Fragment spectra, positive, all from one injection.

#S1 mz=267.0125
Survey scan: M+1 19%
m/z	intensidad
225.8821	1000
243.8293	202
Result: Likely inorganic or metal-containing ion. This scan alone may not settle the call. (p = 0.78). Elutes at 9.3 min. Collision energy 35.

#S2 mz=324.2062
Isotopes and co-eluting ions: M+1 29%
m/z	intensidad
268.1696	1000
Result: Tentative composition C20H26N3O+. This scan alone may not settle the call. (p = 0.88). Elutes at 8.9 min. Collision energy 35.

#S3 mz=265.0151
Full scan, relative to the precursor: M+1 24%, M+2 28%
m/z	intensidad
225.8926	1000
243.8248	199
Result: Likely inorganic or metal-containing ion. This scan alone may not settle the call. (p = 0.78). Elutes at 9.4 min. Collision energy 35.

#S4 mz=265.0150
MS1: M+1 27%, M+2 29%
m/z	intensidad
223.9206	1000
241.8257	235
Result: Likely inorganic or metal-containing ion. This scan alone may not settle the call. (p = 0.78). Elutes at 9.3 min. Collision energy 35.

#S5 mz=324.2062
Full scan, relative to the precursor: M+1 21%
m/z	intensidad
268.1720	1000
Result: Tentative composition C20H26N3O+. This scan alone may not settle the call. Elutes at 8.9 min. Collision energy 35.

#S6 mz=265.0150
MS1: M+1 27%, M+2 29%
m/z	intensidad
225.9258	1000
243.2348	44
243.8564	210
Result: Likely inorganic or metal-containing ion. This scan alone may not settle the call. (p = 0.78). Elutes at 9.3 min. Collision energy 35.

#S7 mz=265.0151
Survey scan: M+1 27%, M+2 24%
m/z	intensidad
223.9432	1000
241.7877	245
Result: Likely inorganic or metal-containing ion. This scan alone may not settle the call. (p = 0.78). Elutes at 9.4 min. Collision energy 35.

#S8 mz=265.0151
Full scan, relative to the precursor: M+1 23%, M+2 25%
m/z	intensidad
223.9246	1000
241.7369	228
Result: Likely inorganic or metal-containing ion. This scan alone may not settle the call. (p = 0.78). Elutes at 9.4 min. Collision energy 35.

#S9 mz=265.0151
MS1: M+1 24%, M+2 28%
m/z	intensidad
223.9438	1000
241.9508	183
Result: Likely inorganic or metal-containing ion. This scan alone may not settle the call. (p = 0.78). Elutes at 9.4 min. Collision energy 35.

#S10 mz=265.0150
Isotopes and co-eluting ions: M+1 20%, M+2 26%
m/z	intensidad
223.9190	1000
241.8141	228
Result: Likely inorganic or metal-containing ion. This scan alone may not settle the call. (p = 0.78). Elutes at 9.3 min. Collision energy 35.

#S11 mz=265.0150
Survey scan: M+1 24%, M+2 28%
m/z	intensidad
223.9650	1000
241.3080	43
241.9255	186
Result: Likely inorganic or metal-containing ion. This scan alone may not settle the call. (p = 0.78). Elutes at 9.2 min. Collision energy 35.

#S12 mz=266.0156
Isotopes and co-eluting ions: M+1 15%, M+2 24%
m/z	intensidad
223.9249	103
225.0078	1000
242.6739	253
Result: Likely inorganic or metal-containing ion. This scan alone may not settle the call. (p = 0.78). Elutes at 9.3 min. Collision energy 35.

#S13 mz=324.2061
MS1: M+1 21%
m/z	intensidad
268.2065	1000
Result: Tentative composition C20H26N3O+. This scan alone may not settle the call. (p = 0.88). Elutes at 8.9 min. Collision energy 35.

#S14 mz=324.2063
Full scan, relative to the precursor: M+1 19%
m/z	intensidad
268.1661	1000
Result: Tentative composition C20H26N3O+. This scan alone may not settle the call. Much of the strong signal is not assigned to this ion. Elutes at 8.8 min. Collision energy 35.

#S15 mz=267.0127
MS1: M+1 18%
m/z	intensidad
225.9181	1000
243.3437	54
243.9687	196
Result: Likely inorganic or metal-containing ion. This scan alone may not settle the call. (p = 0.78). Elutes at 9.4 min. Collision energy 35.

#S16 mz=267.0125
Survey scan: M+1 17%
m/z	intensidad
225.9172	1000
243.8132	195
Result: Likely inorganic or metal-containing ion. This scan alone may not settle the call. (p = 0.78). Elutes at 9.3 min. Collision energy 35.

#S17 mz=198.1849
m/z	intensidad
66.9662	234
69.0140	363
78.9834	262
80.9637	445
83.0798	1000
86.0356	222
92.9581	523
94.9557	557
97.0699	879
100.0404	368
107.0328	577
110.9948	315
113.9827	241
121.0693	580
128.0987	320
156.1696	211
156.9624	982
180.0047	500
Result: Tentative composition C12H24NO+. This scan alone may not settle the call. Much of the strong signal is not assigned to this ion. Elutes at 8.6 min. Collision energy 35.

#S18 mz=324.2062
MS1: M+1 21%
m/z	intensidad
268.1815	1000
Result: Tentative composition C20H26N3O+. (p = 0.68). Elutes at 8.5 min. Collision energy 35.

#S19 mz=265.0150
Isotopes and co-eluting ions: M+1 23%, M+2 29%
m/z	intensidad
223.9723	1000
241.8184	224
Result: Likely inorganic or metal-containing ion. This scan alone may not settle the call. (p = 0.78). Elutes at 9.3 min. Collision energy 35.

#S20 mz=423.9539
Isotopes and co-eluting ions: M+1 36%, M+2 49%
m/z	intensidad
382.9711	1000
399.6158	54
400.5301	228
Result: Likely inorganic or metal-containing ion. This scan alone may not settle the call. (p = 0.78). Elutes at 9.4 min. Collision energy 35.

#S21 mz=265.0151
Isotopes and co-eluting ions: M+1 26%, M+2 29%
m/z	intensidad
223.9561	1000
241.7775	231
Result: Likely inorganic or metal-containing ion. This scan alone may not settle the call. (p = 0.78). Elutes at 9.4 min. Collision energy 35.

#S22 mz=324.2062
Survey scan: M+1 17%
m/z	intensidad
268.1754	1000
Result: Tentative composition C20H26N3O+. This scan alone may not settle the call. Much of the strong signal is not assigned to this ion. Elutes at 9.0 min. Collision energy 35.

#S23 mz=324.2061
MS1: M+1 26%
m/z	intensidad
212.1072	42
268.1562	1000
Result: Tentative composition C20H26N3O+. This scan alone may not settle the call. (p = 0.88). Elutes at 8.8 min. Collision energy 35.

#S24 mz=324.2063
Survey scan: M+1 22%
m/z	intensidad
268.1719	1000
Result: Tentative composition C20H26N3O+. This scan alone may not settle the call. Elutes at 9.0 min. Collision energy 35.

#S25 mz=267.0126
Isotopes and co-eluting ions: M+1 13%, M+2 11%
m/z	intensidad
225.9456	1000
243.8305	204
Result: Likely inorganic or metal-containing ion. (p = 0.65). Elutes at 9.4 min. Collision energy 35.

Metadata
Listed for the study as a whole: Petroselinum crispum, blank sample
MS platform: LTQ-FT (Thermo Fisher Scientific)
Run details: treatment: cultivation shelf grown, 15N labeled; organism: Petroselinum crispum; cultivar: Paramount; tissue: root
Project: LC-MS analysis of parsley
Repository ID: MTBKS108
